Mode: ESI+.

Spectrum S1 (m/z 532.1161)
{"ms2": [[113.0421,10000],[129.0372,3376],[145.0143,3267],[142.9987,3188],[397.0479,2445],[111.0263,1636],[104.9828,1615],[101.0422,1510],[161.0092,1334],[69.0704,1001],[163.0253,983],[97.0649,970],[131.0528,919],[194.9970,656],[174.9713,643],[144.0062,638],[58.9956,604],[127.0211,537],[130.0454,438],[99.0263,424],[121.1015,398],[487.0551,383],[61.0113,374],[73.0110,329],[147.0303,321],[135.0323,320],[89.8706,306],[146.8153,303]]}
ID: Candidate ion formulas, none certain: C18H30NO13S2+ (93% of fragment height). If C18H30NO13S2+: fragment formulas: 397.0479 C10H21O12S2+, 194.9970 C5H7O6S+, 163.0253 C6H11OS2+, 131.0528 C6H11OS+, 129.0372 C6H9OS+, 127.0211 C6H7OS+, 113.0421 C6H9S+, 111.0263 C6H7S+, 101.0422 C5H9S+, 99.0263 C5H7S+, 97.0649 C6H9O+, 69.0704 C5H9+, 58.9956 C2H3S+. It comes off at 9.7 min.

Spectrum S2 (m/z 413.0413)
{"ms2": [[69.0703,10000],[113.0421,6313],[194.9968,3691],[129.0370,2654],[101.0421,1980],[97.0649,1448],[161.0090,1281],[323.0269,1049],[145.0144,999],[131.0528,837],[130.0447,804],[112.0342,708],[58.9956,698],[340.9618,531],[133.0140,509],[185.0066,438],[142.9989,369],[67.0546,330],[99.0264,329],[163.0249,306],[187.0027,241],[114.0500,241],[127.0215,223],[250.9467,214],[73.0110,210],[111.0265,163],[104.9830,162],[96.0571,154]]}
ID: Fragments with one fitting formula: 97.0649 C6H9O+, 69.0703 C5H9+. It comes off at 9.8 min.

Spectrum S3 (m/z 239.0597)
{"ms2": [[104.9830,10000,"C3H5S2+"],[73.0111,5728,"C3H5S+"],[147.0299,1957,"C6H11S2+ loss of C3H8OS"],[165.0406,1273,"C6H13OS2+ loss of C3H6S"],[83.0856,1254,"C6H11+"],[113.0422,1246,"C6H9S+"],[95.0859,1107,"C7H11+"],[203.1798,1053],[216.0074,1038],[81.0702,944,"C6H9+"],[125.8858,819],[221.1554,724],[61.0110,687,"C2H5S+"],[133.1021,652],[109.1016,640,"C8H13+"],[83.0494,640,"C5H7O+"],[58.9956,603,"C2H3S+"],[57.0704,600,"C4H9+"]]}
ID: Ion C9H19OS3+, likely [M+H]+ of C9H18OS3; structure open. Confidence 0.70. It comes off at 9.6 min.
Possible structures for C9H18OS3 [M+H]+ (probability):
1-Propenyl 1-(propylsulfinyl)propyl disulfide, CC=CSSC(CC)[S+]([O-])CCC, p=48%
1-(propyldisulfanyl)-3-propylsulfinylprop-1-ene, CCCSSC=CCS(=O)CCC, p=3%
something else, p=49%

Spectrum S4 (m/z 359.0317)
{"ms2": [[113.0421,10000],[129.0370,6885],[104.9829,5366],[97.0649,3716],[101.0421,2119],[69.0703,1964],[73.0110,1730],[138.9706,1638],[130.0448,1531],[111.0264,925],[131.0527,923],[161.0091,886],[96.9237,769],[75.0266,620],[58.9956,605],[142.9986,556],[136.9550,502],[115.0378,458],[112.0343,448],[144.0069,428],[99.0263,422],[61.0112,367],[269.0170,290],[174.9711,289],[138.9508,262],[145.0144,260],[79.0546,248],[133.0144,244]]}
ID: Fragments with one fitting formula: 97.0649 C6H9O+, 69.0703 C5H9+. It comes off at 9.6 min.

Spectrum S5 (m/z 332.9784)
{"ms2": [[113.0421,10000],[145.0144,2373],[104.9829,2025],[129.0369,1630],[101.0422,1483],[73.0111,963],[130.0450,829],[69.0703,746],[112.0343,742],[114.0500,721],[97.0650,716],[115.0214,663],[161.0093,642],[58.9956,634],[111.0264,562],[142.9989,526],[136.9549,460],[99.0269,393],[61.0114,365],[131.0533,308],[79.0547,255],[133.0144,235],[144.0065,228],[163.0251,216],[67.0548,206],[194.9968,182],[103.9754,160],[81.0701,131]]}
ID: Fragments with one fitting formula: 97.0650 C6H9O+, 69.0703 C5H9+. It comes off at 9.8 min.

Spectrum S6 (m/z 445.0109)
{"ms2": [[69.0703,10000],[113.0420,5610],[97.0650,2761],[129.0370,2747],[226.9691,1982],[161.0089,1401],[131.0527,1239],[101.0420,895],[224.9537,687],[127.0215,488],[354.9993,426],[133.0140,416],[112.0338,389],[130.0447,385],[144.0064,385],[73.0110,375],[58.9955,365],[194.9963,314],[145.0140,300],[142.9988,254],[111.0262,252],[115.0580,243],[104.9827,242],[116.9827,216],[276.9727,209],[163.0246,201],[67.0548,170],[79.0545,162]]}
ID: Fragments with one fitting formula: 97.0650 C6H9O+, 69.0703 C5H9+. It comes off at 9.8 min.

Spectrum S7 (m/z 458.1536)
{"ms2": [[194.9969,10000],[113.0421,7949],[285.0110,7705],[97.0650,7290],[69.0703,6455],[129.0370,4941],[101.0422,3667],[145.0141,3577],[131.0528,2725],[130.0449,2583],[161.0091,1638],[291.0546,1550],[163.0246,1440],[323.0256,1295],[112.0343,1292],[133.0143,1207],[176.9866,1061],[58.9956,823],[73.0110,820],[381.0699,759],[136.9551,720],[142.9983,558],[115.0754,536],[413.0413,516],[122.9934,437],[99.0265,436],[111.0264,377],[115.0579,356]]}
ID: Fragments with one fitting formula: 142.9983 C5H3O5+, 115.0754 C6H11O2+, 97.0650 C6H9O+, 69.0703 C5H9+. It comes off at 9.9 min.

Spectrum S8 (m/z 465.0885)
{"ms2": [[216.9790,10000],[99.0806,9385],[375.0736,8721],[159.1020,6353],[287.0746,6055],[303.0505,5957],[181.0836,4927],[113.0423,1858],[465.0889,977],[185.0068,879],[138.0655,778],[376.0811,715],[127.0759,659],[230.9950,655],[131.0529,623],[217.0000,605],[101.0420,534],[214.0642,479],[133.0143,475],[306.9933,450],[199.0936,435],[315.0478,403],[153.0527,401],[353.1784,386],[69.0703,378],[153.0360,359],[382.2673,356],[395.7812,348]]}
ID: Fragments with one fitting formula: 159.1020 C8H15O3+, 127.0759 C7H11O2+, 99.0806 C6H11O+. It comes off at 9.6 min.

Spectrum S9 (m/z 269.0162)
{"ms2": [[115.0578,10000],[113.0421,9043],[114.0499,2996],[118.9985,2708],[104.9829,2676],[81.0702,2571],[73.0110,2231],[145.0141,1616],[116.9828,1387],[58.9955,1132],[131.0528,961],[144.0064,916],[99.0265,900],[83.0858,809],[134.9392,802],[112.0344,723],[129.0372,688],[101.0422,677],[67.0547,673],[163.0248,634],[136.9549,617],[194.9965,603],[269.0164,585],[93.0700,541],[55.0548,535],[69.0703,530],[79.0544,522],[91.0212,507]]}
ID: Fragments with one fitting formula: 67.0547 C5H7+, 55.0548 C4H7+. It comes off at 9.9 min.

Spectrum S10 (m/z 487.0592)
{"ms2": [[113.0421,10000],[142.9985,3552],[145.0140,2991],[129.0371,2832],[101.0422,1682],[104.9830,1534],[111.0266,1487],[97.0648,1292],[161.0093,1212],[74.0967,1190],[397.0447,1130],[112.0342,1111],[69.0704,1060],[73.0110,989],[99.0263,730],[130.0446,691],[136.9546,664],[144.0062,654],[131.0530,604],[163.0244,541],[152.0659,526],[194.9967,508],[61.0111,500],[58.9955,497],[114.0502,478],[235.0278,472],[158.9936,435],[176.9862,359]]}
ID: Fragments with one fitting formula: 97.0648 C6H9O+, 74.0967 C4H12N+, 69.0704 C5H9+. Candidate ion formulas, none certain: C17H19N4O9S2+ (100% of fragment height). It comes off at 9.7 min.

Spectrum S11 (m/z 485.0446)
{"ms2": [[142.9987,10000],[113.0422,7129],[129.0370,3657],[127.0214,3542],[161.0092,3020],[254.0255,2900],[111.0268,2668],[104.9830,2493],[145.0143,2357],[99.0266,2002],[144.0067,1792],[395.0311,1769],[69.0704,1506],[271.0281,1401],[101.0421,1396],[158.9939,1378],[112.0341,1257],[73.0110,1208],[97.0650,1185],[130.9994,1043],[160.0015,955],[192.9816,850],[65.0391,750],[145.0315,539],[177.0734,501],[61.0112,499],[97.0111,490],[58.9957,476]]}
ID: Fragments with one fitting formula: 97.0650 C6H9O+, 69.0704 C5H9+, 65.0391 C5H5+. It comes off at 9.8 min.

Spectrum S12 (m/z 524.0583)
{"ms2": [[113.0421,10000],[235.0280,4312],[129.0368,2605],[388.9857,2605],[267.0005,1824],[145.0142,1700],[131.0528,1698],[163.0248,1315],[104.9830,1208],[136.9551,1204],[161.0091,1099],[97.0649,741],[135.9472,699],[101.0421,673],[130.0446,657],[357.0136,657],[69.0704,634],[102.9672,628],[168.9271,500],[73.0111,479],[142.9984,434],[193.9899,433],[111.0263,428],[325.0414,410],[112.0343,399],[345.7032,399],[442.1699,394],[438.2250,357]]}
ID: Fragments with one fitting formula: 97.0649 C6H9O+, 69.0704 C5H9+. It comes off at 9.9 min.

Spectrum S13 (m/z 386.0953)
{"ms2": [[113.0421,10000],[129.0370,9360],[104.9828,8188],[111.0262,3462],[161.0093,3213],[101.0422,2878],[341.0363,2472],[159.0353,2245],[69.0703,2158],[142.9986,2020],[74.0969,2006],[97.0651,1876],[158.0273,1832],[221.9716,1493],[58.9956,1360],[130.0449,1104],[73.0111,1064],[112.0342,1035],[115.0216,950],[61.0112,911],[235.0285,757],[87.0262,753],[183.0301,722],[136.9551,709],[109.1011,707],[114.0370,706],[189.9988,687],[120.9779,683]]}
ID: Losses from the precursor: C2H7N to 341.0363. Fragments with one fitting formula: 109.1011 C8H13+, 97.0651 C6H9O+, 74.0969 C4H12N+, 69.0703 C5H9+. Candidate ion formulas, none certain: C13H24NO8S2+ (96% of fragment height). It comes off at 9.9 min.

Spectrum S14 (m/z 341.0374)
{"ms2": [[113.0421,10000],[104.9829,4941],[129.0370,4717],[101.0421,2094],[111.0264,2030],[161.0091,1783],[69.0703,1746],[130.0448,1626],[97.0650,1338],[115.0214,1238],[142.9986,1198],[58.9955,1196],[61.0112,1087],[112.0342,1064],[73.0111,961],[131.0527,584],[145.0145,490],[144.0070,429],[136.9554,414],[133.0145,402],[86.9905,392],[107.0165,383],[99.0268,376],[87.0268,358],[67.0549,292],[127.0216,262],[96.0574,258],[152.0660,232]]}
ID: Fragments with one fitting formula: 97.0650 C6H9O+, 69.0703 C5H9+. It comes off at 9.8 min.

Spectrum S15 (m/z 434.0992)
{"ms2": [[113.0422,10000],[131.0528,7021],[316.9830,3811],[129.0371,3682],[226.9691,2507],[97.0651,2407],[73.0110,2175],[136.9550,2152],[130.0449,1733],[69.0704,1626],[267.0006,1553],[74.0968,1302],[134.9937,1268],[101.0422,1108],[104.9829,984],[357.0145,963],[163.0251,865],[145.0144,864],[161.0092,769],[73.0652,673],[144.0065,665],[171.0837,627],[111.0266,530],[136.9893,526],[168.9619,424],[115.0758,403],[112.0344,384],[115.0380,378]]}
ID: Fragments with one fitting formula: 97.0651 C6H9O+, 74.0968 C4H12N+, 73.0652 C4H9O+, 69.0704 C5H9+. It comes off at 9.8 min.

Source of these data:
Instrument: Q Exactive
This injection: extract: methanol-water 4:1; method: reverse phase C18, positive ESI, Q Exactive; material: Onions
Study: Burger ingredients common human diet
Repository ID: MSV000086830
